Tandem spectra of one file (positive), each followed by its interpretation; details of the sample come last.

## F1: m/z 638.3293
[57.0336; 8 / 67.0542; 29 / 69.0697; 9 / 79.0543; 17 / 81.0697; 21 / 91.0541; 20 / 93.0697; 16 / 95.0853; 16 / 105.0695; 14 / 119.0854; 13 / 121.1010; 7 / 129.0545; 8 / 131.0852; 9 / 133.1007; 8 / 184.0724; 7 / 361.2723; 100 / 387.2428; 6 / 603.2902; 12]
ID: Tentatively the lipid LPI 20:4 (C29H49O12P, [M+NH4]+). Confidence 0.53. Elutes at 8.0 min.
Assigned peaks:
- 603.2902 C29H48O11P+ (H2O + NH3 lost)
- 361.2723 C23H37O3+
- 184.0724 C5H15NO4P+
- 133.1007 C10H13+
- 131.0852 C10H11+
- 129.0545 C6H9O3+
- 121.1010 C9H13+
- 119.0854 C9H11+
- 105.0695 C8H9+
- 95.0853 C7H11+
- 93.0697 C7H9+
- 91.0541 C7H7+
- 81.0697 C6H9+
- 79.0543 C6H7+
- 69.0697 C5H9+
- 67.0542 C5H7+
- 57.0336 C3H5O+

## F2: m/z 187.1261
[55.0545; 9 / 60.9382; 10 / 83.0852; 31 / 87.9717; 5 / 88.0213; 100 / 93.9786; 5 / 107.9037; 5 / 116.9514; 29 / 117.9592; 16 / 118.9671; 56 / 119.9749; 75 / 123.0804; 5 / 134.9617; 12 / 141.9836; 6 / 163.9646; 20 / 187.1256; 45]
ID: Tentative composition C9H19N2S+. The call may need more than this one scan. Much of the strong signal is not assigned to this ion. Elutes at 8.1 min.

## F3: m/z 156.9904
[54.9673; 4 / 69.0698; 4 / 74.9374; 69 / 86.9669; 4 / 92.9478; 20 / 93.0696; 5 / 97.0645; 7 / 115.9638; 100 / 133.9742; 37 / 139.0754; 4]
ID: Likely inorganic or metal-containing ion. Confidence 0.80. Elutes at 8.1 min.

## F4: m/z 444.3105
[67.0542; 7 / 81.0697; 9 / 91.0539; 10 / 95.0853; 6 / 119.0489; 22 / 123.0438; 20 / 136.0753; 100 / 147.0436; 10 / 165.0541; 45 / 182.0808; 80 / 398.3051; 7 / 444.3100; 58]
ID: Tentatively the lipid FA 18:2 amide of tyrosine (C27H41NO4, [M+H]+). Confidence 0.60. Elutes at 8.0 min.
Assigned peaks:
- 444.3100 C27H42NO4+ (precursor)
- 398.3051 C26H40NO2+ (CH2O2 lost)
- 182.0808 C9H12NO3+
- 165.0541 C9H9O3+
- 147.0436 C9H7O2+
- 136.0753 C8H10NO+
- 123.0438 C7H7O2+
- 119.0489 C8H7O+
- 95.0853 C7H11+
- 91.0539 C7H7+
- 81.0697 C6H9+
- 67.0542 C5H7+

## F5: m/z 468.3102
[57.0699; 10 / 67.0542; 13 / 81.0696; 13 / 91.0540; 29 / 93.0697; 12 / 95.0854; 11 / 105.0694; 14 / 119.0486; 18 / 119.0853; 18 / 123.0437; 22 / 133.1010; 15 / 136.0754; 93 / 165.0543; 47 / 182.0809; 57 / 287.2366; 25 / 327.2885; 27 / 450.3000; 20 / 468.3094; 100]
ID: Tentatively the lipid FA 20:4 amide of tyrosine (C29H41NO4, [M+H]+). Confidence 0.64. Elutes at 8.0 min.
Assigned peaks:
- 468.3094 C29H42NO4+ (precursor)
- 450.3000 C29H40NO3+ (H2O lost)
- 287.2366 C20H31O+
- 182.0809 C9H12NO3+
- 165.0543 C9H9O3+
- 136.0754 C8H10NO+
- 133.1010 C10H13+
- 123.0437 C7H7O2+
- 119.0853 C9H11+
- 119.0486 C8H7O+
- 105.0694 C8H9+
- 95.0854 C7H11+
- 93.0697 C7H9+
- 91.0540 C7H7+
- 81.0696 C6H9+
- 67.0542 C5H7+
- 57.0699 C4H9+

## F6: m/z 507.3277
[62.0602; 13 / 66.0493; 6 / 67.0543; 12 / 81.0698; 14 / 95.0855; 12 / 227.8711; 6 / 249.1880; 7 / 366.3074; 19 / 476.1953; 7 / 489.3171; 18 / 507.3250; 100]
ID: Tentative composition C25H49NO7P+. The selected precursor is its M+1 isotope peak. Elutes at 8.0 min.

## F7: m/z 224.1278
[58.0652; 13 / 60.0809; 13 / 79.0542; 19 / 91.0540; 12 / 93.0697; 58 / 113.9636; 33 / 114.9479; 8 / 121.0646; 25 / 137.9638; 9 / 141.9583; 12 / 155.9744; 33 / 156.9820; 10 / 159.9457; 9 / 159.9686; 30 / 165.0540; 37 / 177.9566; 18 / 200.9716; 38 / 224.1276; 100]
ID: Tentative composition C12H18NO3+. Elutes at 8.0 min.

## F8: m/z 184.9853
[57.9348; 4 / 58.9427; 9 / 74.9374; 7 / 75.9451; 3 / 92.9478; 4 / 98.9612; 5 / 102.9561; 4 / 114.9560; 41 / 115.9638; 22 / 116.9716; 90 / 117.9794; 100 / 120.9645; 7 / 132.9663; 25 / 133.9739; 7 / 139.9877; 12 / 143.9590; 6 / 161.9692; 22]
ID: Likely inorganic or metal-containing ion. Confidence 0.80. Elutes at 7.9 min.

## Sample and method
Source: Mus musculus
Acquired on: Q Exactive
Study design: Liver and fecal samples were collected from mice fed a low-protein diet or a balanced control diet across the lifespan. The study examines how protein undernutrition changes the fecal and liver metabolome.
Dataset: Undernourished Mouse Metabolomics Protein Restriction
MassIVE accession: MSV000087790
